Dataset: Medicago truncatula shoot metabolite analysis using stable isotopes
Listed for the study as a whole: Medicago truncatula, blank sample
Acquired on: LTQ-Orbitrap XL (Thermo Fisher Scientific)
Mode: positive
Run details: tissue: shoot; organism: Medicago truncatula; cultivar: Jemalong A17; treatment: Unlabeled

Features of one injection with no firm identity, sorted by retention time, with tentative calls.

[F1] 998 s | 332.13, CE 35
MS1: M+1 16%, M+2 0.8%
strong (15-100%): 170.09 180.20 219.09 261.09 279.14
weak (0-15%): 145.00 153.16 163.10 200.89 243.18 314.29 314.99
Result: Ion formula probably C14H22NO8+. The call may need more than this one scan.

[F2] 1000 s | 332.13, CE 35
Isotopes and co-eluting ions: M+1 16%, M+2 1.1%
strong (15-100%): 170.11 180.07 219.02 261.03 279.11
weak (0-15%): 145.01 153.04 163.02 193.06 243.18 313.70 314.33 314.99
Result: Ion formula probably C14H22NO8+. The call may need more than this one scan.

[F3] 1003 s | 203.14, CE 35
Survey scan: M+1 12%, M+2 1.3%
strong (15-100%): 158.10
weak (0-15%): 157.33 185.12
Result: Ion formula probably C9H19N2O3+. The call may need more than this one scan.

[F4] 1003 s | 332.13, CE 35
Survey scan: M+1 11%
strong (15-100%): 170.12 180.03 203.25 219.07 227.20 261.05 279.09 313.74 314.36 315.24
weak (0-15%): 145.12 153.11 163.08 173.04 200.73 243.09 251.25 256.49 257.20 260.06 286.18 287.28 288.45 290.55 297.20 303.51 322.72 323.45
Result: Ion formula probably C14H22NO8+. The call may need more than this one scan. Confidence 0.81.

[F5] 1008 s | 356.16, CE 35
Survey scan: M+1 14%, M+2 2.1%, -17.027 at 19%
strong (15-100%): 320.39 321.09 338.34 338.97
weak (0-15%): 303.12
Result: Ion formula probably C13H26NO10+. The call may need more than this one scan.

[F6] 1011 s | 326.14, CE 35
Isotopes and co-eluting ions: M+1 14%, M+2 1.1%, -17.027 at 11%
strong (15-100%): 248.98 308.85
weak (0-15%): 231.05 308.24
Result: Ion formula probably C12H24NO9+. The call may need more than this one scan.

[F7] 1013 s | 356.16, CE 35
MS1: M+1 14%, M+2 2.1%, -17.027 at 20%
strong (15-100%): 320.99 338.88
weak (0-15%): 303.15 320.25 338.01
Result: Ion formula probably C13H26NO10+. The call may need more than this one scan.

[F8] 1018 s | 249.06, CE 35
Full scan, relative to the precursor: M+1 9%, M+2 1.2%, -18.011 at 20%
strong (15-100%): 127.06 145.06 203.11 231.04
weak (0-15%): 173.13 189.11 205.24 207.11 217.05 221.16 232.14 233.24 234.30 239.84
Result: Ion formula probably C9H13O8+. The call may need more than this one scan.

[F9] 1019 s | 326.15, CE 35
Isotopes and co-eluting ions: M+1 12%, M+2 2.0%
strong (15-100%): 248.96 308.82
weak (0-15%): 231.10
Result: Ion formula probably C12H24NO9+. The call may need more than this one scan.

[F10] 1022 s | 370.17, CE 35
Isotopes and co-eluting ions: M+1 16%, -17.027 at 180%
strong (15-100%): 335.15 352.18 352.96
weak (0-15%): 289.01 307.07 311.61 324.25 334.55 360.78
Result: Ion formula probably C14H28NO10+. The call may need more than this one scan.

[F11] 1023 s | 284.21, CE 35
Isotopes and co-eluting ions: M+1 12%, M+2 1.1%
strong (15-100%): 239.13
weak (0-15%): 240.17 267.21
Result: Ion formula probably C12H30NO6+. The call may need more than this one scan.

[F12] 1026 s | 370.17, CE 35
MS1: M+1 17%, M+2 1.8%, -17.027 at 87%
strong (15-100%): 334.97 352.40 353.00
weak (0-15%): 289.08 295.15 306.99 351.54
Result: Ion formula probably C14H28NO10+. The call may need more than this one scan.

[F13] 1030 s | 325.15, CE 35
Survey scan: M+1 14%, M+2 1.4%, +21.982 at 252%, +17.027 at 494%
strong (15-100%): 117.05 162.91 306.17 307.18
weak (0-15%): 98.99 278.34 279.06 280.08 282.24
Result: Ion formula probably C13H25O9+. The call may need more than this one scan.

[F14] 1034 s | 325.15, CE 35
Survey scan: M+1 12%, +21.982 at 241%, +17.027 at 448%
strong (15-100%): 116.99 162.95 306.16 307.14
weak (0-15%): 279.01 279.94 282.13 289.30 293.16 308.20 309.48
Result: Ion formula probably C13H25O9+. The call may need more than this one scan.

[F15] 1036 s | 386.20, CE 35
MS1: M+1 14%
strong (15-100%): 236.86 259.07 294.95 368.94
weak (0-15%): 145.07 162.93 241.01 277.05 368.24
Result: Ion formula probably C15H32NO10+. The call may need more than this one scan.
